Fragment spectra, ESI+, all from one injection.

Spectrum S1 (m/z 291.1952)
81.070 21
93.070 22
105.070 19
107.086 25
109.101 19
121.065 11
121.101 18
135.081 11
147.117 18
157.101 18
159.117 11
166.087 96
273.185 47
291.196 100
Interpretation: Peaks explained: 273.185 C18H25O2+, 107.086 C8H11+, 93.070 C7H9+. The ion is C18H27O3+. Confidence 1.00. RT 3.6 min.

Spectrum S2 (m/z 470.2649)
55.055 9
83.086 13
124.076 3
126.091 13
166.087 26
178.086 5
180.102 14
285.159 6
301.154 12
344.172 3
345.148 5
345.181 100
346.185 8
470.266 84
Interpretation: Tentative composition C26H36N3O5+. Possibly formed in the source. Confidence 0.89. RT 3.6 min.

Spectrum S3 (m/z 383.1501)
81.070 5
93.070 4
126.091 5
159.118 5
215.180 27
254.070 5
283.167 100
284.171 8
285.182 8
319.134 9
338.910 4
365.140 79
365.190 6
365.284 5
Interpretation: Fragment formulas: 365.140 C17H26NaO5S+, 319.134 C16H24NaO3S+, 285.182 C17H26NaO2+, 215.180 C16H23+, 159.118 C12H15+, 81.070 C6H9+. Tentative composition C17H28NaO6S+. Confidence 0.64. RT 3.6 min.

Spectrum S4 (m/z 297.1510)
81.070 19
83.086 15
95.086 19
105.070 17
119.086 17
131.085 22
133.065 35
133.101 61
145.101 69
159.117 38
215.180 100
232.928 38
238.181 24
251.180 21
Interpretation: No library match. Ranked ion formulas (unconfirmed): C16H25O3S+ (81% of fragment height). Low-mass fragments fit 159.117 C12H15+, 145.101 C11H13+, 133.101 C10H13+, 131.085 C10H11+, 119.086 C9H11+, 105.070 C8H9+, 95.086 C7H11+, 81.070 C6H9+. RT 3.6 min.

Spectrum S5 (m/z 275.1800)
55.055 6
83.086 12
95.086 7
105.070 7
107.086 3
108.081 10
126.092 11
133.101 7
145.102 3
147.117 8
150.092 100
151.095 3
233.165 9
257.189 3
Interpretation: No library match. No confident formula. Low-mass fragments fit 126.092 C7H12NO+, 105.070 C8H9+, 95.086 C7H11+, 83.086 C6H11+, 55.055 C4H7+. RT 3.7 min.

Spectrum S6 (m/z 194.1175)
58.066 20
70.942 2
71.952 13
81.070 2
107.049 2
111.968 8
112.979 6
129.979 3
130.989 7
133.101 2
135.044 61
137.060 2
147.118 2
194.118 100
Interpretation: Main product ions: 135.044 C8H7O2+, 58.066 C3H8N+. Likely formula C11H16NO2 ([M]+, ion C11H16NO2+). Confidence 0.81. RT 3.7 min.
Possible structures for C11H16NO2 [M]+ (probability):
- (4-carboxyphenyl)methyl-trimethylazanium, C[N+](C)(C)Cc1ccc(C(=O)O)cc1 (0.48)
- (3-carboxyphenyl)methyl-trimethylazanium, C[N+](C)(C)Cc1cccc(C(=O)O)c1 (0.03)
- not listed (0.49)

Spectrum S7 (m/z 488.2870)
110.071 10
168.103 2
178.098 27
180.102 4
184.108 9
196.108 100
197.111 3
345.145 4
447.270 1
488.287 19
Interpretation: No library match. Ranked ion formulas (unconfirmed): C25H38N5O5+ (96% of fragment height). Low-mass fragments fit 110.071 C5H8N3+. RT 3.7 min.

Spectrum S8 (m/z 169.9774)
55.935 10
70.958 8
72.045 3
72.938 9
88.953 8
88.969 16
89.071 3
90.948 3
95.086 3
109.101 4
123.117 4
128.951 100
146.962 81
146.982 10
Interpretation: Likely inorganic or metal-containing ion. Confidence 0.80. RT 3.7 min.

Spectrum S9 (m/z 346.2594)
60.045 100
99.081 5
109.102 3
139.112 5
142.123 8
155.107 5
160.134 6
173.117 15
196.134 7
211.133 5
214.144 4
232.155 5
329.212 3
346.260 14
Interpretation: Tentative composition C18H36NO5+. This scan alone may not settle the call. Confidence 0.81. RT 3.7 min.

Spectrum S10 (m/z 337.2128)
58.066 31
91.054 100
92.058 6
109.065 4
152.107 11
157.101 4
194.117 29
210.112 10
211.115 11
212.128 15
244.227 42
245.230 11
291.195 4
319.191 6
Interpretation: Tentative composition C21H30NaO2+. This ion alone may not settle the call. RT 3.8 min.

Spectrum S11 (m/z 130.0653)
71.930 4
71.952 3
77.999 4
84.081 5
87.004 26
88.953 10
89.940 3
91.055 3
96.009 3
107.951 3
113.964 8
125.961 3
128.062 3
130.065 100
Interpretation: Tentative composition C9H8N+. This ion alone may not settle the call. RT 3.8 min.

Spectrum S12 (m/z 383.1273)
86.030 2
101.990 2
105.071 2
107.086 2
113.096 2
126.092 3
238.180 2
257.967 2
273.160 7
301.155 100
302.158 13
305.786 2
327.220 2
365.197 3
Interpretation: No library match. Ranked ion formulas (unconfirmed): C17H23N2O6S+ (58% of fragment height). RT 3.8 min.

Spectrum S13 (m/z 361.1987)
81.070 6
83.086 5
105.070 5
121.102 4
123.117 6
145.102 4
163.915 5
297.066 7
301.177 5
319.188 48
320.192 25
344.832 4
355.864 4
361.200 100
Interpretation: Tentative composition C19H30NaO5+. This ion alone may not settle the call. Confidence 0.63. RT 3.8 min.

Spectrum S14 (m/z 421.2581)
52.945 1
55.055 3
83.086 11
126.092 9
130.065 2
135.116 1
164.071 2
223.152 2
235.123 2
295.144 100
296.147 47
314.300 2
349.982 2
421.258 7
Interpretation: Tentative composition C24H37O6+. This ion alone may not settle the call. Some main peaks are unassigned, so the spectrum may be mixed. RT 3.8 min.

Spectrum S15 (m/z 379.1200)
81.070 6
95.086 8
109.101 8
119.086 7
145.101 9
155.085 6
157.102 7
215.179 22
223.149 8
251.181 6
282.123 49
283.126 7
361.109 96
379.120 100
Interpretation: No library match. No confident formula. Losses from the precursor: H2O to 361.109. Low-mass fragments fit 157.102 C12H13+, 155.085 C12H11+, 145.101 C11H13+, 119.086 C9H11+, 109.101 C8H13+, 95.086 C7H11+, 81.070 C6H9+. RT 3.8 min.

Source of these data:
Organism: Rattus norvegicus
Acquired on: Q Exactive
Preparation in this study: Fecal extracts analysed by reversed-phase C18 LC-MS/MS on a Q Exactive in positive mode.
Material: feces
Treatment: prebiotic diet
Setting: normal light-dark cycle
Study: ONR Primary - Rat - fecal
Keywords: ONR, Stool, metabolomics, sleep, GNPS
MassIVE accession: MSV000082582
